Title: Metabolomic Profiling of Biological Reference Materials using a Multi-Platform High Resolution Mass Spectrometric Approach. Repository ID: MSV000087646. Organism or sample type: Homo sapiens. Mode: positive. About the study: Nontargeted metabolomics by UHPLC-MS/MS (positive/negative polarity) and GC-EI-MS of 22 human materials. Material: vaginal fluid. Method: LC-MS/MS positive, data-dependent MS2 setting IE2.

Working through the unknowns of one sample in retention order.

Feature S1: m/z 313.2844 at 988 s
57.070 16 C4H9+
61.040 100
71.086 14 C5H11+
81.070 8 C6H9+
83.085 7 C6H11+
85.101 7 C6H13+
95.085 7 C7H11+
191.828 4
212.156 4
253.252 11 C17H33O+ (CH4N2O lost)
270.279 80 C17H36NO+ (HNCO lost)
313.283 19 precursor
What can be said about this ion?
[M+H]+ of C18H36N2O2; a weak lead is N-carbamoylheptadecanamide, CCCCCCCCCCCCCCCCC(=O)NC(N)=O or something close to it. Confidence 0.57.
Chance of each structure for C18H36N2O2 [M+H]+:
- N-carbamoylheptadecanamide, CCCCCCCCCCCCCCCCC(=O)NC(N)=O 57%
- none of these 43%

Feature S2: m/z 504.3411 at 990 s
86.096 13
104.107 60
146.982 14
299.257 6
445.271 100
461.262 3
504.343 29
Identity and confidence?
Ion formula C24H52NNaO6P+; adduct and structure open.

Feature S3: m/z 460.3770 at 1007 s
134.852 4
184.073 7
252.741 4
319.895 4
383.330 17 C27H43O+ (C2H7NO2 lost)
400.356 100 C27H46NO+ (C2H4O2 lost)
401.340 38 C27H45O2+ (C2H5NO lost)
460.377 91 precursor
Annotation?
Tentative composition C29H50NO3+. Confidence 0.83.
Chance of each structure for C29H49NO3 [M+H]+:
- CC(=O)OC1CC2N(C)C(=O)CCC2(C)C2CCC3(C)C(C(C)CCCC(C)C)CCC3C12 14%
- CC(=O)OC1CC(=O)N(C)C2CCC3C4CCC(C(C)CCCC(C)C)C4(C)CCC3C12C 8%
- none of these 78%

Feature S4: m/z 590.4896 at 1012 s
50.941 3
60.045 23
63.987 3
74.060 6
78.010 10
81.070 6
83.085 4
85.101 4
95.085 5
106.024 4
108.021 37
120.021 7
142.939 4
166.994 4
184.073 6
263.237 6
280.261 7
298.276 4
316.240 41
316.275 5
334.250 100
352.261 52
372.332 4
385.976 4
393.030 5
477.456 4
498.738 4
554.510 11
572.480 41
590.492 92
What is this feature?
Mass differences fit H2O to 572.480. Ranked ion formulas (unconfirmed): C33H69NO5P+ (81% of fragment height); C34H69ClNO4+ (81% of fragment height). The first would be C33H68NO5P as [M+H]+. Assuming C33H69NO5P+: peaks explained: 572.480 C33H67NO4P+, 352.261 C17H39NO4P+, 334.250 C17H37NO3P+, 263.237 C18H31O+, 184.073 C5H15NO4P+, 95.085 C7H11+, 81.070 C6H9+, 74.060 C3H8NO+, 60.045 C2H6NO+.

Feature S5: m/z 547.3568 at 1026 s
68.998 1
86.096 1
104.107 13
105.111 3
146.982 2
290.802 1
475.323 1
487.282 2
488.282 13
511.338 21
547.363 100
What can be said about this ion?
Low-mass fragments fit 104.107 C5H14NO+, 86.096 C5H12N+.

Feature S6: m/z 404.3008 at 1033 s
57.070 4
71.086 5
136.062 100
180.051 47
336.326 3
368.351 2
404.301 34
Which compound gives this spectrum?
Low-mass fragments fit 136.062 C5H6N5+, 71.086 C5H11+.

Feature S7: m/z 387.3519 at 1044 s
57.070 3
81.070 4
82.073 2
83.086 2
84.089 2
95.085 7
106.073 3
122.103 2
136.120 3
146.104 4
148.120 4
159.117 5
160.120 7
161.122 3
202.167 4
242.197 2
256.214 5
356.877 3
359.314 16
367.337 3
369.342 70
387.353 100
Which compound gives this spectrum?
Mass differences fit H2O to 369.342. Low-mass fragments fit 159.117 C12H15+, 95.085 C7H11+, 81.070 C6H9+.

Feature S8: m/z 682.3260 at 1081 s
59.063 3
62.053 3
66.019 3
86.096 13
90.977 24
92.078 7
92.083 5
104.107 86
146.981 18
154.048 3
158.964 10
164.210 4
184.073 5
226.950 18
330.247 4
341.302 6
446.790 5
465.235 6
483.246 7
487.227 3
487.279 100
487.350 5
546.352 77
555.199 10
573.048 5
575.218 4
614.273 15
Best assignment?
Low-mass fragments fit 104.107 C5H14NO+, 86.096 C5H12N+.

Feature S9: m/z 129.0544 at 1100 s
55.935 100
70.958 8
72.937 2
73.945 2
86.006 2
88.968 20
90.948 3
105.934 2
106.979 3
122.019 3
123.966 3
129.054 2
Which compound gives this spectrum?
Tentative composition C6H9O3+. Much of the strong signal is not assigned to this ion.

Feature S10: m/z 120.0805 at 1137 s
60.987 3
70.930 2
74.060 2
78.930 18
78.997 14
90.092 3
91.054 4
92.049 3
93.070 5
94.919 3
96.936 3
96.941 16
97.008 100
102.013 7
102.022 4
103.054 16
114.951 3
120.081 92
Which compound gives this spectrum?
Tentative composition C8H10N+. This spectrum alone may not be enough to confirm it.

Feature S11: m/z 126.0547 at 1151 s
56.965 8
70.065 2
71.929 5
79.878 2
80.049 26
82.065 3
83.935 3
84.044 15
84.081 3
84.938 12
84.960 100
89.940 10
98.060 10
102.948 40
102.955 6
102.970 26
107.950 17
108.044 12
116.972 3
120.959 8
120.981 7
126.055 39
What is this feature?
Ion formula C6H8NO2+; adduct and structure open. Much of the strong signal is not assigned to this ion.

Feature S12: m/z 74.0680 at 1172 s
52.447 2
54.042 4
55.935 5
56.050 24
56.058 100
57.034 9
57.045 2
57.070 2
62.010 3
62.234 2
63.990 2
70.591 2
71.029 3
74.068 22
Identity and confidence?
Ion formula C4H9O+; adduct and structure open. What was isolated is the M+1 isotope of that ion.

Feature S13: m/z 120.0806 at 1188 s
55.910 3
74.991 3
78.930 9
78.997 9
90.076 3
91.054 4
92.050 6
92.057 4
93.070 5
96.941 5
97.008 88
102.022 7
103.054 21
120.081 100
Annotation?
Ion formula C8H10N+; adduct and structure open.
